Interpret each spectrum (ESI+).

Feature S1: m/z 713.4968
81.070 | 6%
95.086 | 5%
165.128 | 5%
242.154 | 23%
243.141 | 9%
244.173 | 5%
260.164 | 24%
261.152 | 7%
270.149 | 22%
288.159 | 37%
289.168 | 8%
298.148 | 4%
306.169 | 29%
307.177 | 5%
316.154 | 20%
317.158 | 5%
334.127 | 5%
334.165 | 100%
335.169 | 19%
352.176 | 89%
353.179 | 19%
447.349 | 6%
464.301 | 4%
Low-mass fragments fit 95.086 C7H11+, 81.070 C6H9+. No formula scored well. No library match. Observed at 5.7 min.

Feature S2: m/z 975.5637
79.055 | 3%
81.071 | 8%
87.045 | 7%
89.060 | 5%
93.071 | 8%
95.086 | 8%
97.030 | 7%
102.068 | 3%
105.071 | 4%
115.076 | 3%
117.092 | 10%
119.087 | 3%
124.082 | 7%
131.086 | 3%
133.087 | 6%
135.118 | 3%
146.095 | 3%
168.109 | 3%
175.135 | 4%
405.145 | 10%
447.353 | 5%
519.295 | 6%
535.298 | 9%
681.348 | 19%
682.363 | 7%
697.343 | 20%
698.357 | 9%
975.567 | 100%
Low-mass fragments fit 105.071 C8H9+, 95.086 C7H11+, 89.060 C4H9O2+, 87.045 C4H7O2+, 81.071 C6H9+, 79.055 C6H7+. Possible markers: 89.060 (polyethylene glycol unit). No formula scored well. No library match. Observed at 5.7 min.

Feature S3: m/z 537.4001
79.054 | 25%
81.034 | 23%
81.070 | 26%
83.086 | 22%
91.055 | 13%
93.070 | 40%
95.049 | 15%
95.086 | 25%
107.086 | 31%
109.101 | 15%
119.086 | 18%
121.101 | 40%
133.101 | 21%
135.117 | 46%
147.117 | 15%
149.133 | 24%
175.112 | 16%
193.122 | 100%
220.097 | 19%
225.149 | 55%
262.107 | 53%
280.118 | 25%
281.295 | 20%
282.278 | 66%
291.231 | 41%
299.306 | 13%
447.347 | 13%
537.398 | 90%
Low-mass fragments fit 149.133 C11H17+, 147.117 C11H15+, 135.117 C10H15+, 133.101 C10H13+, 121.101 C9H13+, 119.086 C9H11+, 109.101 C8H13+, 107.086 C8H11+, 95.086 C7H11+, 93.070 C7H9+, 91.055 C7H7+, 83.086 C6H11+, 81.070 C6H9+, 81.034 C5H5O+, 79.054 C6H7+. No formula scored well. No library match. Observed at 5.7 min.

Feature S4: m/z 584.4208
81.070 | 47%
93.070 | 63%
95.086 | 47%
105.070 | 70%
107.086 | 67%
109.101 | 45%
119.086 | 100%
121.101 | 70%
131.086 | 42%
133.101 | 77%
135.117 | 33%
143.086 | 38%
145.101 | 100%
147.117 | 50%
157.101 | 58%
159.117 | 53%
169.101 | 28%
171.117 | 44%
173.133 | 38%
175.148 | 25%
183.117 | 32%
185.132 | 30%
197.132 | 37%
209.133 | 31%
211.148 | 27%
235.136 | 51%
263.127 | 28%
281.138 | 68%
Low-mass fragments fit 173.133 C13H17+, 171.117 C13H15+, 169.101 C13H13+, 159.117 C12H15+, 157.101 C12H13+, 147.117 C11H15+, 145.101 C11H13+, 143.086 C11H11+, 135.117 C10H15+, 133.101 C10H13+, 131.086 C10H11+, 121.101 C9H13+, 119.086 C9H11+, 109.101 C8H13+, 107.086 C8H11+, 105.070 C8H9+, 95.086 C7H11+, 93.070 C7H9+, 81.070 C6H9+. No formula scored well. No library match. Observed at 5.7 min.

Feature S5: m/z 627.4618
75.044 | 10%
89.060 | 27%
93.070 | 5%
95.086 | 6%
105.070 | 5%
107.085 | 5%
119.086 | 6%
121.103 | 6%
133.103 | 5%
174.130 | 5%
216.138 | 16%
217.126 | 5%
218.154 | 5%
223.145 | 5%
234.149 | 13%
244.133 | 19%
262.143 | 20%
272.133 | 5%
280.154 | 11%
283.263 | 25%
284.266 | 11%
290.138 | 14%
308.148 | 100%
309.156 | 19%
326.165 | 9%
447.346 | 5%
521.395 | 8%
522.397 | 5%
Tentative composition C34H63N2O8+. A better scan would help confirm this. Confidence 0.58. Observed at 5.7 min.
Fragment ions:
m/z 521.395 C30H53N2O5+
m/z 447.346 C28H47O4+
m/z 309.156 C13H25O8+
m/z 308.148 C16H22NO5+
m/z 290.138 C16H20NO4+
m/z 283.263 C18H35O2+
m/z 280.154 C15H22NO4+
m/z 262.143 C15H20NO3+
m/z 244.133 C15H18NO2+
m/z 234.149 C14H20NO2+
m/z 223.145 C12H19N2O2+
m/z 218.154 C14H20NO+
m/z 216.138 C14H18NO+
m/z 119.086 C9H11+
m/z 107.085 C8H11+
m/z 105.070 C8H9+
m/z 95.086 C7H11+
m/z 93.070 C7H9+
m/z 75.044 C3H7O2+

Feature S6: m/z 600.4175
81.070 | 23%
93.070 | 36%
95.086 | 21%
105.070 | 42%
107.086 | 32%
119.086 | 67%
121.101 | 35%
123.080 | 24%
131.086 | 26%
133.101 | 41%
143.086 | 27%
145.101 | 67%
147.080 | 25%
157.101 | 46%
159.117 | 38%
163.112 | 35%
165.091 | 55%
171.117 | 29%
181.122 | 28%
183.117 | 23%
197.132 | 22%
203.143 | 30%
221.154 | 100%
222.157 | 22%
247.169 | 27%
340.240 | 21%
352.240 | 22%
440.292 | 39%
Low-mass fragments fit 171.117 C13H15+, 159.117 C12H15+, 157.101 C12H13+, 145.101 C11H13+, 143.086 C11H11+, 133.101 C10H13+, 131.086 C10H11+, 121.101 C9H13+, 119.086 C9H11+, 107.086 C8H11+, 105.070 C8H9+, 95.086 C7H11+, 93.070 C7H9+, 81.070 C6H9+. Tentative formulas, best first: C36H59NO4P+ 0.23. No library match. Observed at 5.8 min.

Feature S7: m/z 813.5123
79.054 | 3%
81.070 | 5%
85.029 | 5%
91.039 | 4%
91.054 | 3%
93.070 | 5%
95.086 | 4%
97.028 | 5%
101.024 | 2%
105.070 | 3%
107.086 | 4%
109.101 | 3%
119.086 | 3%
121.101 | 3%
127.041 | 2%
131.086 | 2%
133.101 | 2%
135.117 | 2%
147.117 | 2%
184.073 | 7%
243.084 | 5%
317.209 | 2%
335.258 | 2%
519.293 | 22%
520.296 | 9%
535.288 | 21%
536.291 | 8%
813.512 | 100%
Tentative composition C45H74NaO11+. A better scan would help confirm this. Confidence 0.80. Observed at 5.8 min.
Fragment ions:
m/z 813.512 C45H74NaO11+ (precursor)
m/z 535.288 C27H44NaO9+
m/z 335.258 C21H35O3+
m/z 317.209 C18H30NaO3+
m/z 243.084 C9H16NaO6+
m/z 184.073 C9H12O4+•
m/z 147.117 C11H15+
m/z 135.117 C10H15+
m/z 133.101 C10H13+
m/z 131.086 C10H11+
m/z 121.101 C9H13+
m/z 119.086 C9H11+
m/z 109.101 C8H13+
m/z 107.086 C8H11+
m/z 105.070 C8H9+
m/z 101.024 C4H5O3+
m/z 97.028 C5H5O2+
m/z 95.086 C7H11+
m/z 93.070 C7H9+
m/z 91.054 C7H7+
m/z 91.039 C3H7O3+
m/z 85.029 C4H5O2+
m/z 81.070 C6H9+
m/z 79.054 C6H7+

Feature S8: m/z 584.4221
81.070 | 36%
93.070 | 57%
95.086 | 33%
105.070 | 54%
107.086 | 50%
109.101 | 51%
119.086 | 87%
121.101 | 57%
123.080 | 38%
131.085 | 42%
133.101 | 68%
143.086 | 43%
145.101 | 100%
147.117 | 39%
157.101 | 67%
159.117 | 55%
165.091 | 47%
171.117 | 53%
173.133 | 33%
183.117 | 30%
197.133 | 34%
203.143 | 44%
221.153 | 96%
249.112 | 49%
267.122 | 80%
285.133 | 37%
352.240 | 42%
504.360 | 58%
Low-mass fragments fit 173.133 C13H17+, 171.117 C13H15+, 159.117 C12H15+, 157.101 C12H13+, 147.117 C11H15+, 145.101 C11H13+, 143.086 C11H11+, 133.101 C10H13+, 131.085 C10H11+, 121.101 C9H13+, 119.086 C9H11+, 109.101 C8H13+, 107.086 C8H11+, 105.070 C8H9+, 95.086 C7H11+, 93.070 C7H9+, 81.070 C6H9+. No formula scored well. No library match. Observed at 5.8 min.

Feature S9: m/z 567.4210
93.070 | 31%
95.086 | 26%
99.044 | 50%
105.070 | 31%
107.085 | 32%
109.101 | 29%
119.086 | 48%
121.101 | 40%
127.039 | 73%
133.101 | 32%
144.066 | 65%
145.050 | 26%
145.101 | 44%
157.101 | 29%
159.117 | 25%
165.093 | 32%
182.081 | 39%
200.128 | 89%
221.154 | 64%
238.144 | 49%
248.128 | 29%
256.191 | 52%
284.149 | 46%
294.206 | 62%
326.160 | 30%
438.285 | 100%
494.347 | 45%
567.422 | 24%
Composition C40H55O2+; not identified further. A better scan would help confirm this. Some main peaks are unassigned, so the spectrum may be mixed. Observed at 5.9 min.

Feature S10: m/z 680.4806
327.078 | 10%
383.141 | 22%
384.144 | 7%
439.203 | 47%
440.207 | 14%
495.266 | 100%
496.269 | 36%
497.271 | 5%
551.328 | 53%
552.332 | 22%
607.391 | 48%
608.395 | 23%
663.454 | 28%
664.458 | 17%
Likely Tris(2,4-di-tert-butylphenyl)phosphate, CC(C)(C)c1ccc(OP(=O)(Oc2ccc(C(C)(C)C)cc2C(C)(C)C)Oc2ccc(C(C)(C)C)cc2C(C)(C)C)c(C(C)(C)C)c1 (C42H63O4P, [M+NH4]+). Confidence 0.85. Observed at 6.0 min.
Chance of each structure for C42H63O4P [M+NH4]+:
Tris(2,4-di-tert-butylphenyl)phosphate, CC(C)(C)c1ccc(OP(=O)(Oc2ccc(C(C)(C)C)cc2C(C)(C)C)Oc2ccc(C(C)(C)C)cc2C(C)(C)C)c(C(C)(C)C)c1 (0.85)
none of these (0.15)
Fragment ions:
m/z 663.454 C42H64O4P+ (loss of NH3)
m/z 607.391 C38H56O4P+ (loss of C4H11N)
m/z 551.328 C34H48O4P+
m/z 495.266 C30H40O4P+
m/z 439.203 C26H32O4P+
m/z 383.141 C22H24O4P+
m/z 327.078 C18H16O4P+

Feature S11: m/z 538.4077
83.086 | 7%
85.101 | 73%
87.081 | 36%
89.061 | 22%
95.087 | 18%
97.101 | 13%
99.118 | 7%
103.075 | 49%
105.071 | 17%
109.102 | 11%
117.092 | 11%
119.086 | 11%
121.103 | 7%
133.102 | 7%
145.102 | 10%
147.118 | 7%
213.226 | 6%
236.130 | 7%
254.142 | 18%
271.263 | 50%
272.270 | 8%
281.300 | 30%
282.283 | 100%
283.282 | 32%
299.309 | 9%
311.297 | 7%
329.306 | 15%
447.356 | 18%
Tentative composition C31H56NO6+. A better scan would help confirm this. Confidence 0.50. Observed at 6.0 min.
Fragment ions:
m/z 329.306 C20H41O3+
m/z 271.263 C17H35O2+
m/z 236.130 C13H18NO3+
m/z 147.118 C11H15+
m/z 145.102 C11H13+
m/z 133.102 C10H13+
m/z 119.086 C9H11+
m/z 117.092 C6H13O2+
m/z 109.102 C8H13+
m/z 105.071 C8H9+
m/z 103.075 C5H11O2+
m/z 99.118 C7H15+
m/z 97.101 C7H13+
m/z 95.087 C7H11+
m/z 87.081 C5H11O+
m/z 85.101 C6H13+
m/z 83.086 C6H11+

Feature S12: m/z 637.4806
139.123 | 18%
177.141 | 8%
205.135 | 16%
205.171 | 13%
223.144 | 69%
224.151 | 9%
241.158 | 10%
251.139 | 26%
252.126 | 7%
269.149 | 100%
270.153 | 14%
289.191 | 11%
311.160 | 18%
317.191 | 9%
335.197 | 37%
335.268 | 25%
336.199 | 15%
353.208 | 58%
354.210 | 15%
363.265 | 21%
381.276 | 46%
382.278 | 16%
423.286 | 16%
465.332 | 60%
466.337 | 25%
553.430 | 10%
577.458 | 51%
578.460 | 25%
Mass differences fit C2H4O2 to 577.458. Low-mass fragments fit 139.123 C8H15N2+. No formula scored well. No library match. Observed at 6.0 min.

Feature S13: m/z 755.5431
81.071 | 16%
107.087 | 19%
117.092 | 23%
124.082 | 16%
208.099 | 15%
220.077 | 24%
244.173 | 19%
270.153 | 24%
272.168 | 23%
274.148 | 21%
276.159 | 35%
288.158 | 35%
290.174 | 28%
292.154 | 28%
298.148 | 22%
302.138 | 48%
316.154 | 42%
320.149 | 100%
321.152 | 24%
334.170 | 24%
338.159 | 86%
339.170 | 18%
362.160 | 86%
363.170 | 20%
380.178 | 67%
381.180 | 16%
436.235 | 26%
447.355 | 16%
No formula scored well. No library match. Observed at 6.0 min.

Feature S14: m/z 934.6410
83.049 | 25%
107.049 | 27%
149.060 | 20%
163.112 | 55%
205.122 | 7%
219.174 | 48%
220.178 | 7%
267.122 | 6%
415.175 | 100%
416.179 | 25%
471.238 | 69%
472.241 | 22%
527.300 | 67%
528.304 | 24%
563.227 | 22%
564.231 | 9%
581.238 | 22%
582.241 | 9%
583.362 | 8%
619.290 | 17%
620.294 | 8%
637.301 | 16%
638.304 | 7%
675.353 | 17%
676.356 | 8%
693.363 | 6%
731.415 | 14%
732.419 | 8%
Likely CC(C)(C)c1cc(CCC(=O)OCC(CO)(COC(=O)CCc2cc(C(C)(C)C)c(O)c(C(C)(C)C)c2)COC(=O)CCc2cc(C(C)(C)C)c(O)c(C(C)(C)C)c2)cc(C(C)(C)C)c1O (C56H84O10, [M+NH4]+). Confidence 0.75. Observed at 6.0 min.
Chance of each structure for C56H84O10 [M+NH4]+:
CC(C)(C)c1cc(CCC(=O)OCC(CO)(COC(=O)CCc2cc(C(C)(C)C)c(O)c(C(C)(C)C)c2)COC(=O)CCc2cc(C(C)(C)C)c(O)c(C(C)(C)C)c2)cc(C(C)(C)C)c1O (0.75)
none of these (0.25)
Fragment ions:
m/z 693.363 C40H53O10+
m/z 637.301 C36H45O10+
m/z 583.362 C35H51O7+
m/z 581.238 C32H37O10+
m/z 527.300 C31H43O7+
m/z 471.238 C27H35O7+
m/z 415.175 C23H27O7+
m/z 267.122 C14H19O5+
m/z 219.174 C15H23O+
m/z 205.122 C13H17O2+
m/z 163.112 C11H15O+
m/z 149.060 C9H9O2+
m/z 107.049 C7H7O+ hydroxybenzyl
m/z 83.049 C5H7O+

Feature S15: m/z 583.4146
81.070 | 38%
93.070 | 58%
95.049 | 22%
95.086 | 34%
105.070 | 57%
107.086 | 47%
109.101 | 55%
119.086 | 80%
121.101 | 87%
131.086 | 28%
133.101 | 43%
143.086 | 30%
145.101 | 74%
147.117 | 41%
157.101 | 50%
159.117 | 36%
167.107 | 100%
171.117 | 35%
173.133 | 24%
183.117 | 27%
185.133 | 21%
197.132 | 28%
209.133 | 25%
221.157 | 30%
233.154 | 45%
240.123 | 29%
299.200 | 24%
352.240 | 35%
Tentative composition C40H55O3+. This ion alone may not settle the call. Confidence 0.69. Observed at 6.0 min.
Fragment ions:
m/z 352.240 C24H32O2+•
m/z 299.200 C20H27O2+
m/z 233.154 C15H21O2+
m/z 209.133 C16H17+
m/z 197.132 C15H17+
m/z 185.133 C14H17+
m/z 183.117 C14H15+
m/z 173.133 C13H17+
m/z 171.117 C13H15+
m/z 167.107 C10H15O2+
m/z 159.117 C12H15+
m/z 157.101 C12H13+
m/z 147.117 C11H15+
m/z 145.101 C11H13+
m/z 143.086 C11H11+
m/z 133.101 C10H13+
m/z 131.086 C10H11+
m/z 121.101 C9H13+
m/z 119.086 C9H11+
m/z 109.101 C8H13+
m/z 107.086 C8H11+
m/z 105.070 C8H9+
m/z 95.086 C7H11+
m/z 95.049 C6H7O+
m/z 93.070 C7H9+
m/z 81.070 C6H9+

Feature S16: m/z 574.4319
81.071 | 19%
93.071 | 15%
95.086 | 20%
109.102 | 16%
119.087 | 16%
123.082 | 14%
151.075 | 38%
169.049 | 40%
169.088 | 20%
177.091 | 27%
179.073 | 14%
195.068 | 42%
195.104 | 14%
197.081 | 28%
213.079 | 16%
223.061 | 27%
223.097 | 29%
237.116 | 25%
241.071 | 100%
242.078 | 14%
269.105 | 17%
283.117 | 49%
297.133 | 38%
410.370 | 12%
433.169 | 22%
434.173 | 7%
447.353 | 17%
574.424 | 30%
Composition C31H60NO8+; not identified further. A better scan would help confirm this. Confidence 0.91. Observed at 6.0 min.
Fragment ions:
m/z 297.133 C15H21O6+
m/z 283.117 C14H19O6+
m/z 242.078 C11H14O6+•
m/z 241.071 C11H13O6+
m/z 237.116 C16H15NO+•
m/z 223.097 C12H15O4+
m/z 223.061 C11H11O5+
m/z 213.079 C13H11NO2+•
m/z 197.081 C10H13O4+
m/z 195.104 C14H13N+•
m/z 195.068 C13H9NO+•
m/z 179.073 C13H9N+•
m/z 177.091 C11H13O2+
m/z 169.088 C12H11N+•
m/z 169.049 C8H9O4+
m/z 151.075 C9H11O2+
m/z 95.086 C7H11+
m/z 93.071 C7H9+
m/z 81.071 C6H9+

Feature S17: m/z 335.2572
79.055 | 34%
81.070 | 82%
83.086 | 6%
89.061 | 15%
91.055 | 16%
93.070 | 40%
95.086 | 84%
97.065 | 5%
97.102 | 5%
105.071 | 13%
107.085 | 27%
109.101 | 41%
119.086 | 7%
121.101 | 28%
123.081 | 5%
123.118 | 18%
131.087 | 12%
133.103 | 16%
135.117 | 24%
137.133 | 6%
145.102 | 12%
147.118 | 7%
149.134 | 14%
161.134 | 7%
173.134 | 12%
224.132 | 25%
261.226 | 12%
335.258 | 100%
Tentatively the lipid MG 18:3 (C21H36O4, [M+H-H2O]+). Confidence 0.68. Observed at 6.0 min.
Fragment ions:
m/z 335.258 C21H35O3+ (precursor)
m/z 137.133 C10H17+
m/z 135.117 C10H15+
m/z 123.081 C8H11O+
m/z 121.101 C9H13+
m/z 119.086 C9H11+
m/z 109.101 C8H13+
m/z 107.085 C8H11+
m/z 105.071 C8H9+
m/z 97.102 C7H13+
m/z 97.065 C6H9O+
m/z 95.086 C7H11+
m/z 93.070 C7H9+
m/z 91.055 C7H7+
m/z 83.086 C6H11+
m/z 81.070 C6H9+
m/z 79.055 C6H7+

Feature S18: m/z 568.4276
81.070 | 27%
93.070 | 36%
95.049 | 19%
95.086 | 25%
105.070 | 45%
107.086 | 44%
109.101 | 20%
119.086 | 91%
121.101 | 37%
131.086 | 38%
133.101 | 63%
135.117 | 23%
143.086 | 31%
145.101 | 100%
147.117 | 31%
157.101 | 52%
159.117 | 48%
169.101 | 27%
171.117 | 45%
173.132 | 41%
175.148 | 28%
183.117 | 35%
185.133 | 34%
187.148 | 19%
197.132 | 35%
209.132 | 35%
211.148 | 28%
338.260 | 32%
Low-mass fragments fit 173.132 C13H17+, 171.117 C13H15+, 169.101 C13H13+, 159.117 C12H15+, 157.101 C12H13+, 147.117 C11H15+, 145.101 C11H13+, 143.086 C11H11+, 135.117 C10H15+, 133.101 C10H13+, 131.086 C10H11+, 121.101 C9H13+, 119.086 C9H11+, 109.101 C8H13+, 107.086 C8H11+, 105.070 C8H9+, 95.086 C7H11+, 93.070 C7H9+, 81.070 C6H9+. Tentative formulas, best first: C36H59NO2P+ 0.14. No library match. Observed at 6.1 min.

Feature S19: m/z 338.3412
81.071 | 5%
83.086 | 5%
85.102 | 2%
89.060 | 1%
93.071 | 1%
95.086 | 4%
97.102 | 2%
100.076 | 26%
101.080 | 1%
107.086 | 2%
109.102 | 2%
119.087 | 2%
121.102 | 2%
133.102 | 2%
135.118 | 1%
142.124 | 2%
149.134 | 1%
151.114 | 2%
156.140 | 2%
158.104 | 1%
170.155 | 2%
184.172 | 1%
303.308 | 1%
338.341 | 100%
Ion C22H44NO+, likely [M+H]+ of C22H43NO; structure open. Confidence 0.85. Observed at 6.1 min.
Fragment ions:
m/z 338.341 C22H44NO+ (precursor)
m/z 109.102 C8H13+
m/z 107.086 C8H11+
m/z 100.076 C5H10NO+
m/z 97.102 C7H13+
m/z 95.086 C7H11+
m/z 85.102 C6H13+
m/z 83.086 C6H11+
m/z 81.071 C6H9+

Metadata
Organism or sample type: Zea mays
Acquired on: Q-Exactive
Preparation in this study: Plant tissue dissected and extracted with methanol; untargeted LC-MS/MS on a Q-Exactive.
Material: corn plant tissue
Extract: methanol
Treatment: untreated control
Study: Corn-Bacillus Interaction V
Tags: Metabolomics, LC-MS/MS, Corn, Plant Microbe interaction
